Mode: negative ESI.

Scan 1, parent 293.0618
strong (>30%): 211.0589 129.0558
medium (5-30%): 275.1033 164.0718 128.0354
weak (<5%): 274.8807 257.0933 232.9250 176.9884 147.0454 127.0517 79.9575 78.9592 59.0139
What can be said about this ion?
Unassigned.

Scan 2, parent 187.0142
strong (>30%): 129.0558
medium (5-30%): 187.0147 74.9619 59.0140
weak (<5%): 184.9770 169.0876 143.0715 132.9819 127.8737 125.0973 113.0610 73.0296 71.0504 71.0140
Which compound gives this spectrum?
Unassigned.

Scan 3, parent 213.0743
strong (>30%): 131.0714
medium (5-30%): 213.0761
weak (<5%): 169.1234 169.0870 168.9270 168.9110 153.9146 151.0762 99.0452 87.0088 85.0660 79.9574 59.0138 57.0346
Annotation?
Best ion formula, uncertain: C10H13O5-. Estimated probability 0.83.
Peak formulas, by exact mass: 213.0761 = precursor; 131.0714 = C6H11O3- (C4H2O2 lost); 85.0660 = C5H9O-

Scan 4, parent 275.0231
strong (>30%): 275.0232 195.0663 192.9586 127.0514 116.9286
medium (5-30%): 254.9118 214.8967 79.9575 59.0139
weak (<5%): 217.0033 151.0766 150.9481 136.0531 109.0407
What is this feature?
Mass differences fit SO3 to 195.0663.

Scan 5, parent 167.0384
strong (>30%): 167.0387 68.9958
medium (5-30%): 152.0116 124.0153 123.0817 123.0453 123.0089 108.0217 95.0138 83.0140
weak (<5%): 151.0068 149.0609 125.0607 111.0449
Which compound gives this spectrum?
Not annotated.

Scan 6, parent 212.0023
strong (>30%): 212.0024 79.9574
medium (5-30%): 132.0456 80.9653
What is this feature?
Tentatively Indoxyl sulfate, O=S(=O)(O)Oc1c[nH]c2ccccc12 (C8H7NO4S, [M-H]-). Estimated probability 0.65.
Possible structures for C8H7NO4S [M-H]- (probability): 65% Indoxyl sulfate, O=S(=O)(O)Oc1c[nH]c2ccccc12; 3% O=S(=O)(O)Oc1ccc2[nH]ccc2c1 (in silico); 32% not listed
Peak formulas, by exact mass: 212.0024 = precursor; 132.0456 = C8H6NO- (SO3 lost); 80.9653 = HO3S-

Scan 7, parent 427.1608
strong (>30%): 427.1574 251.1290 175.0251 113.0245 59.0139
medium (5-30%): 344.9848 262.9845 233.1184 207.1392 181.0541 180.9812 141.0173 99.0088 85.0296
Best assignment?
Mass differences fit C6H8O6 to 251.1290.

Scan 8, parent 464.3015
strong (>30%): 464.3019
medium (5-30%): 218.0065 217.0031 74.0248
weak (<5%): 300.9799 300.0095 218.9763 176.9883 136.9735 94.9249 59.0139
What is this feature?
C26H42NO6-; most likely C26H43NO6 as [M-H]-. No structure assigned.

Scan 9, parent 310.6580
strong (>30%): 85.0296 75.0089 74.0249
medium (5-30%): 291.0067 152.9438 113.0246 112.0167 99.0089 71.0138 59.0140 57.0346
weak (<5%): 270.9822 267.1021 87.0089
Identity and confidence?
No annotation.

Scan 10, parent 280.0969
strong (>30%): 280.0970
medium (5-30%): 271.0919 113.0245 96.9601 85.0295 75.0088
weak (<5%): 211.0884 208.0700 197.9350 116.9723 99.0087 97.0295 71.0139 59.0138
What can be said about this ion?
Unknown.

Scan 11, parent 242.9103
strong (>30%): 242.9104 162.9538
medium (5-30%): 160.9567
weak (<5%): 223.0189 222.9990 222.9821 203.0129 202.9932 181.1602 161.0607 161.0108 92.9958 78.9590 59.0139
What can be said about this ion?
Reads as inorganic or metal-containing ion. Estimated probability 0.80.

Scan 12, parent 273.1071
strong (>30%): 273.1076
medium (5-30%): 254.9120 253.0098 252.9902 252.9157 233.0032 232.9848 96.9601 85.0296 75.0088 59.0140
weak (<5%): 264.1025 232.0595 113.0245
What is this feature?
No annotation.

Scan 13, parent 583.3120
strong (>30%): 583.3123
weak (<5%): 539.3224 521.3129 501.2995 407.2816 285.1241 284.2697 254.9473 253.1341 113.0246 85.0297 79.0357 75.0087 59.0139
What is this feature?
C30H47O11-; most likely C30H48O11 as [M-H]-. No structure assigned. Estimated probability 0.76.
Possible structures for C30H48O11 [M-H]- (probability): 33% hyocholoyl-24-O-(beta-glucuronate), CC(CCC(=O)OC1OC(C(=O)O)C(O)C(O)C1O)C1CCC2C3C(O)C(O)C4CC(O)CCC4(C)C3CCC12C; 21% choloyl-24-O-(beta-glucuronate), CC(CCC(=O)OC1OC(C(=O)O)C(O)C(O)C1O)C1CCC2C3C(O)CC4CC(O)CCC4(C)C3CC(O)C12C; 11% CC(CCC(=O)O)C1CCC2C3C(OC4OC(C(=O)O)C(O)C(O)C4O)C(O)C4CC(O)CCC4(C)C3CCC12C; 9% Cholic acid glucuronide, CC(CCC(=O)O)C1CCC2C3C(O)CC4CC(OC5OC(C(=O)O)C(O)C(O)C5O)CCC4(C)C3CC(O)C12C; 26% not listed
Peak formulas, by exact mass: 583.3123 = precursor; 539.3224 = C29H47O9- (CO2 lost); 521.3129 = C29H45O8- (CH2O3 lost); 407.2816 = C24H39O5-; 113.0246 = C5H5O3-; 85.0297 = C4H5O2-; 75.0087 = C2H3O3-; 59.0139 = C2H3O2-

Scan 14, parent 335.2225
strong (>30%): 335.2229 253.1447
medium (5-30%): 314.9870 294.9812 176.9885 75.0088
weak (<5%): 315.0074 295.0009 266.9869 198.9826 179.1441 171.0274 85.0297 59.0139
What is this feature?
C20H31O4-; most likely C20H32O4 as [M-H]-. No structure assigned. Estimated probability 0.80.
Peak formulas, by exact mass: 335.2229 = precursor; 253.1447 = C14H21O4- (C6H10 lost); 179.1441 = C12H19O-; 85.0297 = C4H5O2-; 75.0088 = C2H3O3-; 59.0139 = C2H3O2-

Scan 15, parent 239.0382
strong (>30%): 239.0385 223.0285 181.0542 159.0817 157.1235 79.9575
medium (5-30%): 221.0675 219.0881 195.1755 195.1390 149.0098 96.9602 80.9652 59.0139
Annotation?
Mass differences fit SO3 to 159.0817.

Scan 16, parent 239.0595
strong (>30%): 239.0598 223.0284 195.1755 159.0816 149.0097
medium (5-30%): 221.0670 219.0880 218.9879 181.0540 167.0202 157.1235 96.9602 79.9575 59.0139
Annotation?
No annotation.

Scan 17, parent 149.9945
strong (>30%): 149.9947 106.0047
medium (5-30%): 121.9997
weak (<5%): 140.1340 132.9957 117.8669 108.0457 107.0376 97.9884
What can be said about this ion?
C5N3O3-; most likely C5HN3O3 as [M-H]-. No structure assigned. Estimated probability 0.83.
Possible structures for C5HN3O3 [M-H]- (probability): 6% [1,3]oxazolo[5,4-d]pyrimidine-2,5-dione, O=C1N=CC2=NC(=O)OC2=N1; 5% [1,2]oxazolo[3,4-d]pyridazine-3,7-dione, O=C1N=NC=C2C(=O)ON=C12; 89% not listed
Peak formulas, by exact mass: 149.9947 = precursor; 121.9997 = C4N3O2- (CO lost); 106.0047 = C4N3O- (CO2 lost)

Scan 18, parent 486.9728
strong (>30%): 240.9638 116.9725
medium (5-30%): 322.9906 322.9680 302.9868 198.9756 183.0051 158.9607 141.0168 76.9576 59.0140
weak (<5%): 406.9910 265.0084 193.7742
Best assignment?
Reads as inorganic or metal-containing ion. Estimated probability 0.80.

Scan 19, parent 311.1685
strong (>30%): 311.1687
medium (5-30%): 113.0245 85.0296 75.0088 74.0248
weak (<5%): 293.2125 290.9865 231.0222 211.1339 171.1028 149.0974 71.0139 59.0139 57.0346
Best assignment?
Best ion formula, uncertain: C17H27O3S-. This spectrum alone may not be enough to confirm it.

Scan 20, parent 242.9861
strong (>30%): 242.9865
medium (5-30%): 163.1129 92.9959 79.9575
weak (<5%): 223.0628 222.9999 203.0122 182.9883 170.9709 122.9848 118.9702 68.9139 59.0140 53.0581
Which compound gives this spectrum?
Unknown.

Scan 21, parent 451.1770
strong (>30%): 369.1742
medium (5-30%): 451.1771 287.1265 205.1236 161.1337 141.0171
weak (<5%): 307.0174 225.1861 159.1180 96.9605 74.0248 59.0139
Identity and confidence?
Not annotated.

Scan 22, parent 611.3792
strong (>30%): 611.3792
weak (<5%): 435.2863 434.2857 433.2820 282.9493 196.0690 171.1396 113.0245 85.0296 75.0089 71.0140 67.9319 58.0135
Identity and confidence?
C33H55O10-; most likely C33H56O10 as [M-H]-. No structure assigned.

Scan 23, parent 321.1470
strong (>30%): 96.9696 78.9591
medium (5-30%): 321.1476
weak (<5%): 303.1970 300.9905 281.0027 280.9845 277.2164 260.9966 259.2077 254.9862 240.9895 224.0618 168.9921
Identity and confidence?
C14H26O6P-; most likely C14H27O6P as [M-H]-. No structure assigned. Estimated probability 0.82.
Peak formulas, by exact mass: 321.1476 = precursor; 96.9696 = H2O4P-; 78.9591 = O3P-

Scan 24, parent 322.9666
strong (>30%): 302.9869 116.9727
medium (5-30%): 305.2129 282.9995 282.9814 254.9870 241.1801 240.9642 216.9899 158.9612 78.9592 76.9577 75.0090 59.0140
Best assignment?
Not annotated.

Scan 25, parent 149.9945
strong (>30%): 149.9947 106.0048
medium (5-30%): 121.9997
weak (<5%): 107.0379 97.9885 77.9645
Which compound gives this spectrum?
Mass differences fit CO to 121.9997, CO2 to 106.0048.

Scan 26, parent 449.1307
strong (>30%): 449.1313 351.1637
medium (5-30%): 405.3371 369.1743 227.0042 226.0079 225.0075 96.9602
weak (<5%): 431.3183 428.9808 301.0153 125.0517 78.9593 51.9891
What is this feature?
Mass differences fit SO3 to 369.1743. Ranked ion formulas (unconfirmed): C22H26ClN2O4S- (score 0.47, explains 69%).

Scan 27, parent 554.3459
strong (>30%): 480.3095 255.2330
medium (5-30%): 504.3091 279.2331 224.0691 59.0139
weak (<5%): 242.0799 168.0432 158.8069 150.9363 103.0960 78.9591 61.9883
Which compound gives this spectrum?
Probably LPC 16:0, C24H50NO7P, as [M+CH3COO]-. Estimated probability 0.75.
Peak formulas, by exact mass: 504.3091 = C25H47NO7P- (CH6O2 lost); 480.3095 = C23H47NO7P- (C3H6O2 lost); 279.2331 = C18H31O2-; 255.2330 = C16H31O2-; 224.0691 = C7H15NO5P-; 59.0139 = C2H3O2-

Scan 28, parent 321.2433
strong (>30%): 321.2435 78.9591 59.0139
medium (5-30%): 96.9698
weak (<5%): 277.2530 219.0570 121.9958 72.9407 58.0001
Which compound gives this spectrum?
C20H33O3-; most likely C20H34O3 as [M-H]-. No structure assigned. Estimated probability 0.77.
Peak formulas, by exact mass: 321.2435 = precursor; 59.0139 = C2H3O2-

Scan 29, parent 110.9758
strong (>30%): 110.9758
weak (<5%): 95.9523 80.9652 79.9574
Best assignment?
Likely Methyl bisulfate, COS(=O)(=O)O (CH4O4S, [M-H]-). Estimated probability 0.81.
Possible structures for CH4O4S [M-H]- (probability): 81% Methyl bisulfate, COS(=O)(=O)O; 19% not listed
Peak formulas, by exact mass: 110.9758 = precursor; 80.9652 = HO3S- (CH2O lost)
